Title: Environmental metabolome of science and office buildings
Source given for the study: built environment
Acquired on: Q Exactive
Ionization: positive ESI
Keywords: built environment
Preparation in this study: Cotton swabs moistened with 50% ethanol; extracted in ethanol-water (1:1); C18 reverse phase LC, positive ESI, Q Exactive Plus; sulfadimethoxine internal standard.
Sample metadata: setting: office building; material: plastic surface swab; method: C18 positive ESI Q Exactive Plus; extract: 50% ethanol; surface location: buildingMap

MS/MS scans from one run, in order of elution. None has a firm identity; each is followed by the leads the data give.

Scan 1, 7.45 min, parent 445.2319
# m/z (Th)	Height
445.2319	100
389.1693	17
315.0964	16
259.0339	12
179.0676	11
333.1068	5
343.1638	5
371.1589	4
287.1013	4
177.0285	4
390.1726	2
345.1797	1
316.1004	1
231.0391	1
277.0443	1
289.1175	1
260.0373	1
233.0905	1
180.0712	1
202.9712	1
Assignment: Tentatively dibutyl 2-dibutoxyphosphorylbutanedioate, CCCCOC(=O)CC(C(=O)OCCCC)P(=O)(OCCCC)OCCCC (C20H39O7P, [M+Na]+).
Ranked candidates for C20H39O7P [M+Na]+: dibutyl 2-dibutoxyphosphorylbutanedioate, CCCCOC(=O)CC(C(=O)OCCCC)P(=O)(OCCCC)OCCCC (54%); CC(C)COC(=O)CC(C(=O)OCC(C)C)P(=O)(OCC(C)C)OCC(C)C (in silico) (6%); something else (40%)
Peak formulas, by exact mass: 177.0285 C4H11NaO4P+; 179.0676 C8H12NaO3+; 231.0391 C7H13NaO5P+; 259.0339 C8H13NaO6P+; 277.0443 C8H15NaO7P+; 287.1013 C11H21NaO5P+; 289.1175 C11H23NaO5P+; 315.0964 C12H21NaO6P+; 333.1068 C12H23NaO7P+; 343.1638 C15H29NaO5P+; 345.1797 C15H31NaO5P+; 371.1589 C16H29NaO6P+; 389.1693 C16H31NaO7P+; 445.2319 C20H39NaO7P+ (precursor)

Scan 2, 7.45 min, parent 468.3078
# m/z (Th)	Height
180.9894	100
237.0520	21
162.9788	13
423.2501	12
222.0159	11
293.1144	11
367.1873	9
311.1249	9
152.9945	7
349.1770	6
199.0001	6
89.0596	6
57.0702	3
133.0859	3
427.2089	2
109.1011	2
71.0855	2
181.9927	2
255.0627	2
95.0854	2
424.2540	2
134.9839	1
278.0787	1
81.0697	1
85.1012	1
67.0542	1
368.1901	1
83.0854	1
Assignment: Ion C22H47NO7P+, likely [M+NH4]+ of C22H43O7P; structure open.
Peak formulas, by exact mass: 89.0596 C4H9O2+; 152.9945 C3H6O5P+; 162.9788 C4H4O5P+; 180.9894 C4H6O6P+; 199.0001 C4H8O7P+; 237.0520 C8H14O6P+; 311.1249 C12H24O7P+; 367.1873 C16H32O7P+; 423.2501 C20H40O7P+

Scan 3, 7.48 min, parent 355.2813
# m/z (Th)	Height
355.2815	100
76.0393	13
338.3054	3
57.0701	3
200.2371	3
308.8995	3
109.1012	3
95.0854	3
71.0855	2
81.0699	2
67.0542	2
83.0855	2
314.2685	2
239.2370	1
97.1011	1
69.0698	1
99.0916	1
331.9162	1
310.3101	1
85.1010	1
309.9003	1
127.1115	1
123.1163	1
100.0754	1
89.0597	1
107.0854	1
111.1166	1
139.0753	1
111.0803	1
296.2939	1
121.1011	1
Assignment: Tentative composition C19H40NaO4+. This scan alone may not settle the call.

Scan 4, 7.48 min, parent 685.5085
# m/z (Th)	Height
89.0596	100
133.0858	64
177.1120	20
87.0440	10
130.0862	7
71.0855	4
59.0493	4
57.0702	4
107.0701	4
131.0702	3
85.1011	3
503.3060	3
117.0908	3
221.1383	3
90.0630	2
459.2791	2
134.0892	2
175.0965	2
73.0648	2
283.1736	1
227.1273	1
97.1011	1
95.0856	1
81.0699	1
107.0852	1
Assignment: Tentative composition C35H73O12+. Another ion of the same compound would help confirm this.
Peak formulas, by exact mass: 71.0855 C5H11+; 87.0440 C4H7O2+; 89.0596 C4H9O2+; 133.0858 C6H13O3+; 177.1120 C8H17O4+

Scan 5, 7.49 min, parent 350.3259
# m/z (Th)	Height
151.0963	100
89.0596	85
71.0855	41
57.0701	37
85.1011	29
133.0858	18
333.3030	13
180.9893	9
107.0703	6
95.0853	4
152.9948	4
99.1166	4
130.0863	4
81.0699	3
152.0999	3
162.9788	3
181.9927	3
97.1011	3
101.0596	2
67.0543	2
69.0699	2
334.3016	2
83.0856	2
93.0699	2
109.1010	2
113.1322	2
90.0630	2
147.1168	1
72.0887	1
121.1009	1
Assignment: [M+NH4]+ of C19H40O4; a weak lead is 2-[2-(2-tridecoxyethoxy)ethoxy]ethanol, CCCCCCCCCCCCCOCCOCCOCCO or something close to it. Class: Organooxygen compounds.
Ranked candidates for C19H40O4 [M+NH4]+: 2-[2-(2-tridecoxyethoxy)ethoxy]ethanol, CCCCCCCCCCCCCOCCOCCOCCO (58%); 2-[2-[2-(11-methyldodecoxy)ethoxy]ethoxy]ethanol, CC(C)CCCCCCCCCCOCCOCCOCCO (7%); something else (35%)
Peak formulas, by exact mass: 57.0701 C4H9+; 71.0855 C5H11+; 85.1011 C6H13+; 95.0853 C7H11+; 107.0703 C4H11O3+; 151.0963 C6H15O4+

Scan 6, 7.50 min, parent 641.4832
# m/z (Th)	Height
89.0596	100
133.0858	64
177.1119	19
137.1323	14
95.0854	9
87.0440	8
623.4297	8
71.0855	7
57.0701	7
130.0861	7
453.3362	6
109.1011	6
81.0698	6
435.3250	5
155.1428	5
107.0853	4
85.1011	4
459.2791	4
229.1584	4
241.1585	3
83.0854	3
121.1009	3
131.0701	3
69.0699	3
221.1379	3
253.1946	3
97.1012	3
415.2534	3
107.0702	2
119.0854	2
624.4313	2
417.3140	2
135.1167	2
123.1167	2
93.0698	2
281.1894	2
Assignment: Ion C33H69O11+, likely [M+H]+ of C33H68O11; structure open.
Ranked candidates for C33H68O11 [M+H]+: C13-Alcohol-10-ethoxylate, CCCCCCCCCCCCCOCCOCCOCCOCCOCCOCCOCCOCCOCCOCCO (16%); something else (84%)
Peak formulas, by exact mass: 57.0701 C4H9+; 71.0855 C5H11+; 81.0698 C6H9+; 85.1011 C6H13+; 87.0440 C4H7O2+; 89.0596 C4H9O2+; 95.0854 C7H11+; 107.0853 C8H11+; 109.1011 C8H13+; 133.0858 C6H13O3+; 137.1323 C10H17+; 155.1428 C10H19O+; 177.1119 C8H17O4+

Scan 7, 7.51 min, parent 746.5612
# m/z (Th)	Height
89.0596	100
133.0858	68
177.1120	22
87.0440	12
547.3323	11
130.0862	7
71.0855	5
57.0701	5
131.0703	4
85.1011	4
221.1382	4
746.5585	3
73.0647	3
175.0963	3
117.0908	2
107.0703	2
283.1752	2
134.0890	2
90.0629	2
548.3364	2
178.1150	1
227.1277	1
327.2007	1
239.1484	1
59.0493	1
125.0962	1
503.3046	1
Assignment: Tentative composition C37H80NO13+.
Ranked candidates for C37H76O13 [M+NH4]+: CCCCCCCCCCCCCOCCOCCOCCOCCOCCOCCOCCOCCOCCOCCOCCOCCO (16%); CCCCCCCCCCCC(C)OCCOCCOCCOCCOCCOCCOCCOCCOCCOCCOCCOCCO (in silico) (6%); something else (78%)
Peak formulas, by exact mass: 57.0701 C4H9+; 71.0855 C5H11+; 85.1011 C6H13+; 87.0440 C4H7O2+; 89.0596 C4H9O2+; 131.0703 C6H11O3+; 133.0858 C6H13O3+; 177.1120 C8H17O4+; 547.3323 C24H51O13+; 746.5585 C37H80NO13+ (precursor)

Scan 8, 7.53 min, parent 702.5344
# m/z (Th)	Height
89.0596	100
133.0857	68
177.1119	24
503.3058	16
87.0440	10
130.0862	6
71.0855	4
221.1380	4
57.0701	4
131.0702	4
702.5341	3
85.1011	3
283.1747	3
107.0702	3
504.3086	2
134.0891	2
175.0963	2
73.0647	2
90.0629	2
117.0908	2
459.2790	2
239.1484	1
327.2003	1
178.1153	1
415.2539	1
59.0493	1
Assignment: Tentative composition C35H76NO12+.
Ranked candidates for C35H72O12 [M+NH4]+: CCCCCCCCCCCCCOCCOCCOCCOCCOCCOCCOCCOCCOCCOCCOCCO (41%); something else (59%)
Peak formulas, by exact mass: 71.0855 C5H11+; 87.0440 C4H7O2+; 89.0596 C4H9O2+; 133.0857 C6H13O3+; 177.1119 C8H17O4+; 221.1380 C10H21O5+; 503.3058 C22H47O12+; 702.5341 C35H76NO12+ (precursor)

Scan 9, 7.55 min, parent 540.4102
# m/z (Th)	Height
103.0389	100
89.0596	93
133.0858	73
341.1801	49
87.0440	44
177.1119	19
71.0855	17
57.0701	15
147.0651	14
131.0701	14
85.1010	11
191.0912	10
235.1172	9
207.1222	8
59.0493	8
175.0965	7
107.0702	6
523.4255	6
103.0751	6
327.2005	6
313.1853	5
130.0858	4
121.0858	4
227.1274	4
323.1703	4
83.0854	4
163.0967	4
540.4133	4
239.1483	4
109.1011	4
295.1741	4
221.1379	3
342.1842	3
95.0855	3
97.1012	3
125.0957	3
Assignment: [M+NH4]+ of C27H54O9; a weak lead is CCCCCCCCCCCCCOCCOCCOCCOCCOCCOCCOCC(=O)O or something close to it.
Ranked candidates for C27H54O9 [M+NH4]+: CCCCCCCCCCCCCOCCOCCOCCOCCOCCOCCOCC(=O)O (65%); something else (35%)
Peak formulas, by exact mass: 57.0701 C4H9+; 59.0493 C3H7O+; 71.0855 C5H11+; 85.1010 C6H13+; 87.0440 C4H7O2+; 89.0596 C4H9O2+; 103.0389 C4H7O3+; 103.0751 C5H11O2+; 107.0702 C4H11O3+; 121.0858 C5H13O3+; 131.0701 C6H11O3+; 133.0858 C6H13O3+; 147.0651 C6H11O4+; 175.0965 C8H15O4+; 177.1119 C8H17O4+; 191.0912 C8H15O5+; 207.1222 C9H19O5+; 227.1274 C12H19O4+; 235.1172 C10H19O6+; 313.1853 C13H29O8+; 327.2005 C14H31O8+; 341.1801 C14H29O9+; 540.4133 C27H58NO9+ (precursor)

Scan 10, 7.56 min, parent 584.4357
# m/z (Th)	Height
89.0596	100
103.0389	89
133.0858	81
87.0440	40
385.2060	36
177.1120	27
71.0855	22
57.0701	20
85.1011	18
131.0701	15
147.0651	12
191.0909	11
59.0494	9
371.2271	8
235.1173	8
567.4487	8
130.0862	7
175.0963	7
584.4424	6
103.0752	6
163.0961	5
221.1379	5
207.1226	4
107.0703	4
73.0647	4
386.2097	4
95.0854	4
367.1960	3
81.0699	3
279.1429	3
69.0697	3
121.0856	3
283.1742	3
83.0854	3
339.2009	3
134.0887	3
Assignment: [M+NH4]+ of C29H58O10; a weak lead is CCCCCCCCCCCCCOCCOCCOCCOCCOCCOCCOCCOCC(=O)O or something close to it. Class: Carboxylic acids and derivatives.
Ranked candidates for C29H58O10 [M+NH4]+: CCCCCCCCCCCCCOCCOCCOCCOCCOCCOCCOCCOCC(=O)O (41%); something else (59%)
Peak formulas, by exact mass: 57.0701 C4H9+; 59.0494 C3H7O+; 71.0855 C5H11+; 85.1011 C6H13+; 87.0440 C4H7O2+; 89.0596 C4H9O2+; 103.0389 C4H7O3+; 103.0752 C5H11O2+; 107.0703 C4H11O3+; 131.0701 C6H11O3+; 133.0858 C6H13O3+; 147.0651 C6H11O4+; 163.0961 C7H15O4+; 175.0963 C8H15O4+; 177.1120 C8H17O4+; 191.0909 C8H15O5+; 207.1226 C9H19O5+; 221.1379 C10H21O5+; 235.1173 C10H19O6+; 371.2271 C16H35O9+; 385.2060 C16H33O10+; 584.4424 C29H62NO10+ (precursor)

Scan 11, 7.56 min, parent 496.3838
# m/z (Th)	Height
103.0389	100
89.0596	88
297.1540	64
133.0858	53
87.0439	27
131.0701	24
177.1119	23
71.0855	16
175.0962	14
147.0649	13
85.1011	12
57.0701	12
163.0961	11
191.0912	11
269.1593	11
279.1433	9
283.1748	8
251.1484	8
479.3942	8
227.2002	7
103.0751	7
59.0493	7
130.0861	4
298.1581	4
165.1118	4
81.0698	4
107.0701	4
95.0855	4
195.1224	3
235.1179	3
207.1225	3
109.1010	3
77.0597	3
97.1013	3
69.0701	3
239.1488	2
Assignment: [M+NH4]+ of C25H50O8; a weak lead is CCCCCCCCCCCCCOCCOCCOCCOCCOCCOCC(=O)O or something close to it.
Ranked candidates for C25H50O8 [M+NH4]+: CCCCCCCCCCCCCOCCOCCOCCOCCOCCOCC(=O)O (58%); something else (42%)
Peak formulas, by exact mass: 57.0701 C4H9+; 59.0493 C3H7O+; 71.0855 C5H11+; 85.1011 C6H13+; 87.0439 C4H7O2+; 89.0596 C4H9O2+; 103.0389 C4H7O3+; 103.0751 C5H11O2+; 131.0701 C6H11O3+; 133.0858 C6H13O3+; 147.0649 C6H11O4+; 163.0961 C7H15O4+; 175.0962 C8H15O4+; 177.1119 C8H17O4+; 191.0912 C8H15O5+; 227.2002 C14H27O2+; 251.1484 C11H23O6+; 269.1593 C11H25O7+; 283.1748 C12H27O7+; 297.1540 C12H25O8+

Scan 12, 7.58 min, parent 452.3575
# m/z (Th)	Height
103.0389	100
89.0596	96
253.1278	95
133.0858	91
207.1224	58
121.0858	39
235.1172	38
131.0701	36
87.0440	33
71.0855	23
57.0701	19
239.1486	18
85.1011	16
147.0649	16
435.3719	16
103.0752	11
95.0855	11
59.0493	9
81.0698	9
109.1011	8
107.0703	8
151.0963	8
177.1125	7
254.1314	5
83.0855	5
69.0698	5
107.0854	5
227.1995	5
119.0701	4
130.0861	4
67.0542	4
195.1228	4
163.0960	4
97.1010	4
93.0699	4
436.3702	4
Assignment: Ion C23H50NO7+, likely [M+NH4]+ of C23H46O7; structure open.
Ranked candidates for C23H46O7 [M+NH4]+: CCCCCCCCCCCCCOC(=O)COCCOCCOCCOCCO (22%); CCCCCCCCCCCCCOCCOCCOCCOCCOCC(=O)O (4%); something else (74%)
Peak formulas, by exact mass: 57.0701 C4H9+; 59.0493 C3H7O+; 67.0542 C5H7+; 69.0698 C5H9+; 71.0855 C5H11+; 81.0698 C6H9+; 83.0855 C6H11+; 85.1011 C6H13+; 87.0440 C4H7O2+; 89.0596 C4H9O2+; 95.0855 C7H11+; 103.0389 C4H7O3+; 103.0752 C5H11O2+; 107.0703 C4H11O3+; 107.0854 C8H11+; 109.1011 C8H13+; 119.0701 C5H11O3+; 121.0858 C5H13O3+; 131.0701 C6H11O3+; 133.0858 C6H13O3+; 147.0649 C6H11O4+; 151.0963 C6H15O4+; 163.0960 C7H15O4+; 177.1125 C8H17O4+; 195.1228 C8H19O5+; 207.1224 C9H19O5+; 227.1995 C14H27O2+; 235.1172 C10H19O6+; 239.1486 C10H23O6+; 253.1278 C10H21O7+

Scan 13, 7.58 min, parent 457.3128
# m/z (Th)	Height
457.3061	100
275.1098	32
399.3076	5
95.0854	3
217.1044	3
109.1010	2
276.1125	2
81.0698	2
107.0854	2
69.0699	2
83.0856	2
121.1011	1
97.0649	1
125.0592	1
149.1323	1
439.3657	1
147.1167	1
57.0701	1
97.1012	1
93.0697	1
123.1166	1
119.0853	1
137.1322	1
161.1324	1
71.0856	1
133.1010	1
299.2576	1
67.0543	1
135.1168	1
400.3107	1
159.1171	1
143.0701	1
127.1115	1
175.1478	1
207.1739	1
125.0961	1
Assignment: Small ions: 109.1010 C8H13+, 107.0854 C8H11+, 95.0854 C7H11+, 83.0856 C6H11+, 81.0698 C6H9+, 69.0699 C5H9+. No confident formula. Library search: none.

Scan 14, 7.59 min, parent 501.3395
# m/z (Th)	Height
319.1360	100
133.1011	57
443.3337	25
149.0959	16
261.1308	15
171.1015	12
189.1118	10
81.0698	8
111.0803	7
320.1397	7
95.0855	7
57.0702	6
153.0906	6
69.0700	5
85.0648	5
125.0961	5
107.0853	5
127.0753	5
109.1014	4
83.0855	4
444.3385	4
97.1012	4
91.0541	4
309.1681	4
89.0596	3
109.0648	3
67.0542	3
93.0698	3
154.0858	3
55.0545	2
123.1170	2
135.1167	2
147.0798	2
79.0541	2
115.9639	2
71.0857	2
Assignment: [M+Na]+ of C25H50O8; a weak lead is CCCCCCCCCCCCCOCCOCCOCCOCCOCCOCC(=O)O or something close to it. Another ion of the same compound would help confirm this.
Peak formulas, by exact mass: 57.0702 C4H9+; 69.0700 C5H9+; 81.0698 C6H9+; 83.0855 C6H11+; 85.0648 C5H9O+; 95.0855 C7H11+; 107.0853 C8H11+; 109.1014 C8H13+; 111.0803 C7H11O+; 125.0961 C8H13O+; 127.0753 C7H11O2+; 133.1011 C10H13+; 149.0959 C10H13O+; 153.0906 C9H13O2+; 171.1015 C9H15O3+; 189.1118 C9H17O4+; 261.1308 C10H22NaO6+; 319.1360 C12H24NaO8+; 443.3337 C23H48NaO6+

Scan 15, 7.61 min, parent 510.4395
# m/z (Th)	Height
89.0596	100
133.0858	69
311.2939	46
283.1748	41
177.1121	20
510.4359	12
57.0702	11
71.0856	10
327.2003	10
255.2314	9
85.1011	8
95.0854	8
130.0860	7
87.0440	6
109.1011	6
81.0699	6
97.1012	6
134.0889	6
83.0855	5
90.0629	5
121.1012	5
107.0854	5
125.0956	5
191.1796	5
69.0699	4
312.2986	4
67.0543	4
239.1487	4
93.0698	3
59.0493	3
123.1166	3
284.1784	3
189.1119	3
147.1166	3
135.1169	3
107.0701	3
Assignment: Small ions: 133.0858 C6H13O3+, 130.0860 C6H12NO2+, 121.1012 C9H13+, 109.1011 C8H13+, 97.1012 C7H13+, 95.0854 C7H11+, 89.0596 C4H9O2+, 87.0440 C4H7O2+, 85.1011 C6H13+, 83.0855 C6H11+, 81.0699 C6H9+, 71.0856 C5H11+, 57.0702 C4H9+. No confident formula. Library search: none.

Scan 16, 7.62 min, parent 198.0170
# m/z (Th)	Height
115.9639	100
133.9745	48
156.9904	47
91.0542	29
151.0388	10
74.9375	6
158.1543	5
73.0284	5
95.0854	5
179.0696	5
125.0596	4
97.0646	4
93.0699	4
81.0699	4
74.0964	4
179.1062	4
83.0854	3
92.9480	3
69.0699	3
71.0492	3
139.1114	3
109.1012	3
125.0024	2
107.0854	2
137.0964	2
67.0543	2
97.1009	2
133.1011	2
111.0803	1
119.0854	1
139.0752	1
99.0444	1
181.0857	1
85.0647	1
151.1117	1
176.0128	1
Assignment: Small ions: 73.0284 C3H5O2+. No confident formula. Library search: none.
